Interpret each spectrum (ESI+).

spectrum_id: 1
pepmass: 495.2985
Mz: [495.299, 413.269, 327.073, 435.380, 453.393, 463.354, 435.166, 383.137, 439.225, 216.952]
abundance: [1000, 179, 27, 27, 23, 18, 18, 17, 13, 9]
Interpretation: Composition C29H45NaO3P+; not identified further. This ion alone may not settle the call. Retention time: 4.7 min.

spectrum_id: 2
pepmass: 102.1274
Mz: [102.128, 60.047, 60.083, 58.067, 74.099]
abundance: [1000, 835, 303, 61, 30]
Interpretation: Best ion formula, uncertain: C6H16N+. Retention time: 4.7 min.

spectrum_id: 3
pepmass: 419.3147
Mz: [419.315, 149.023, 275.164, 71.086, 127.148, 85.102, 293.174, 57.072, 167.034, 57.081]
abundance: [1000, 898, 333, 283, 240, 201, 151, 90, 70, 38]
ann: ["precursor", "C8H5O3+", "C17H23O3+", "C5H11+", "C9H19+", "C6H13+", "C17H25O4+", null, "C8H7O4+", null]
Interpretation: Likely Diisononyl phthalate, CC(C)CCCCCCOC(=O)c1ccccc1C(=O)OCCCCCCC(C)C or a close isomer (C26H42O4, [M+H]+). Likely class: Benzene and substituted derivatives. Confidence 0.76. Retention time: 4.7 min.
Chance of each structure for C26H42O4 [M+H]+: Diisononyl phthalate, CC(C)CCCCCCOC(=O)c1ccccc1C(=O)OCCCCCCC(C)C (76%); Bis(3,5,5-trimethylhexyl) phthalate, CC(CCOC(=O)c1ccccc1C(=O)OCCC(C)CC(C)(C)C)CC(C)(C)C (8%); other (16%)

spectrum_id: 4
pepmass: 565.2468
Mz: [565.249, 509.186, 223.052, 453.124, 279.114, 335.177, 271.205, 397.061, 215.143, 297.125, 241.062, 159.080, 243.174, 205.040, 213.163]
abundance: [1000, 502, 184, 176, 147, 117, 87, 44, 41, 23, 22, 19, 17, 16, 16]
ann: ["precursor", "C25H35O7P2+", "C11H12O3P+", "C21H27O7P2+", null, null, "C19H27O+", "C17H19O7P2+", "C15H19O+", "C15H22O4P+", "C11H14O4P+", null, null, null, null]
Interpretation: Best ion formula, uncertain: C29H43O7P2+. Confidence 0.58. Retention time: 4.7 min.

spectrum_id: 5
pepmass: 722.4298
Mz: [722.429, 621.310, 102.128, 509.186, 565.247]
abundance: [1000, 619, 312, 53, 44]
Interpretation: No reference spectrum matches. Ranked ion formulas (unconfirmed): C35H64NO14+ 0.09. Small ions: 102.128 C6H16N+. Retention time: 4.7 min.

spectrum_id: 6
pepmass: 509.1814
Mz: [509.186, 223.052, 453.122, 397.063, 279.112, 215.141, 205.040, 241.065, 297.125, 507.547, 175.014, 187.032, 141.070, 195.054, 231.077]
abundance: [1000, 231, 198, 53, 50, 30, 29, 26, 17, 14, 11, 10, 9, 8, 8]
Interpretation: Likely metal adduct ion. Confidence 0.66. Retention time: 4.7 min.

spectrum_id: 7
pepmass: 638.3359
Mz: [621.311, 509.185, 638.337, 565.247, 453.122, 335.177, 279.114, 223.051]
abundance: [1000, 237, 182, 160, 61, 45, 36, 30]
ann: ["C33H51O7P2+", "C25H35O7P2+", "precursor", "C29H43O7P2+", "C21H27O7P2+", null, null, null]
Interpretation: Best ion formula, uncertain: C33H54NO7P2+. Confidence 0.59. Retention time: 4.9 min.
Chance of each structure for C33H50O7P2 [M+NH4]+: CC(C)(C)c1ccc(OP2OCC3(CO2)COP(=O)(Oc2ccc(C(C)(C)C)cc2C(C)(C)C)OC3)c(C(C)(C)C)c1 (39%); other (61%)

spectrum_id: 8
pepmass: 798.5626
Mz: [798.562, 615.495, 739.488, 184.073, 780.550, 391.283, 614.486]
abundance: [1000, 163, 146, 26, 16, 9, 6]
ann: ["precursor", null, "C39H73NaO9P+", null, "C42H80NNaO8P+", null, null]
Interpretation: Likely the lipid PC 34:1;O (C42H82NO9P, [M+Na]+). Confidence 0.82. Retention time: 5.0 min.

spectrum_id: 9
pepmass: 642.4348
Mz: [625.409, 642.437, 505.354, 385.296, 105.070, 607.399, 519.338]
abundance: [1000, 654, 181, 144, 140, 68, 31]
ann: ["C38H57O7+", "precursor", "C30H49O6+", "C22H41O5+", "C8H9+", "C38H55O6+", null]
Interpretation: Best ion formula, uncertain: C38H60NO7+. Confidence 0.51. Retention time: 5.0 min.
Chance of each structure for C38H56O7 [M+NH4]+: CCCCCCCCCCCCCCCC(=O)OCC(O)C1OC(c2ccc(C)cc2)OC2COC(c3ccc(C)cc3)OC21 (in silico) (10%); other (90%)

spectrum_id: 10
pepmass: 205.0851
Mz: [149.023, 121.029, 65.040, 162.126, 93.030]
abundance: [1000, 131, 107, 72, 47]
ann: ["C8H5O3+", "C7H5O2+", null, null, null]
Interpretation: Likely Monobutyl phthalate, CCCCOC(=O)c1ccccc1C(=O)O or a close isomer (C12H14O4, [M+H-H2O]+). Likely class: Benzene and substituted derivatives. Confidence 0.85. Retention time: 5.0 min.
Chance of each structure for C12H14O4 [M+H-H2O]+: Monobutyl phthalate, CCCCOC(=O)c1ccccc1C(=O)O (40%); other (60%)

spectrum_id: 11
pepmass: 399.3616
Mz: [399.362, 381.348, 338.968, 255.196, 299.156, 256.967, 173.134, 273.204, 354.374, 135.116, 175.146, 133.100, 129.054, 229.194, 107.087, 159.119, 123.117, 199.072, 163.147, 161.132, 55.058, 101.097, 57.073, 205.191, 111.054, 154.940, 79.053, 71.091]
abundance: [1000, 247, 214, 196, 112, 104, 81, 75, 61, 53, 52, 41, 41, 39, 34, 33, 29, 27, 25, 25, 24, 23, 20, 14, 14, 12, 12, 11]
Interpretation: Ion C28H47O+, likely [M+H]+ of C28H46O; structure open. Retention time: 5.0 min.

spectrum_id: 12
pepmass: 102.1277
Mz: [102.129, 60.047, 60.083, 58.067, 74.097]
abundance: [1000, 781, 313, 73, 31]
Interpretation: Best ion formula, uncertain: C6H16N+. Retention time: 5.1 min.

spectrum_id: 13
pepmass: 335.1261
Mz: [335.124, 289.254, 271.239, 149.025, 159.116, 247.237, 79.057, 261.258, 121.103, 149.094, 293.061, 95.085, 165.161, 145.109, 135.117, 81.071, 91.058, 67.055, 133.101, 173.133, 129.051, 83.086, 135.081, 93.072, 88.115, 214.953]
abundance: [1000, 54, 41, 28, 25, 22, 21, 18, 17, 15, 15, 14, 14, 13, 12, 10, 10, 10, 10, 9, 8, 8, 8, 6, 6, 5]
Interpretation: Composition C19H20NaO4+; not identified further. This ion alone may not settle the call. Retention time: 5.1 min.

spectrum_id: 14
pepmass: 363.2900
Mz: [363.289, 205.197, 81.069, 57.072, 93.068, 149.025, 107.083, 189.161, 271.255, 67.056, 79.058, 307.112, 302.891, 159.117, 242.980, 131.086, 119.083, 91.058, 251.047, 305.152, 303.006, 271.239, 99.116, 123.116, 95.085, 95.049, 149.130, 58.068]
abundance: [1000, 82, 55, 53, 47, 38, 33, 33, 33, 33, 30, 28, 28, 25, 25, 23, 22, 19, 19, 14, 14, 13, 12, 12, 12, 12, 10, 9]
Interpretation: Best ion formula, uncertain: C23H39O3+. Retention time: 5.1 min.

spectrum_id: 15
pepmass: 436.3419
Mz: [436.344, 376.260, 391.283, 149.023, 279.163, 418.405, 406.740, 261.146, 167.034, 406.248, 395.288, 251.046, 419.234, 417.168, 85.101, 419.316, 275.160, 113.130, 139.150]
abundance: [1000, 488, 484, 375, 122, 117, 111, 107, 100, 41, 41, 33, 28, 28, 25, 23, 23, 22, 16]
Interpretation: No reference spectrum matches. No confident formula. Mass differences fit C2H7N to 391.283. Small ions: 85.101 C6H13+. Retention time: 5.1 min.

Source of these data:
Method: QTOF positive mode
Run type: pooled QC
Project: Metabolomics Workbench ST000685 - GNPS - Lipidomics analysis for human liver cell lines
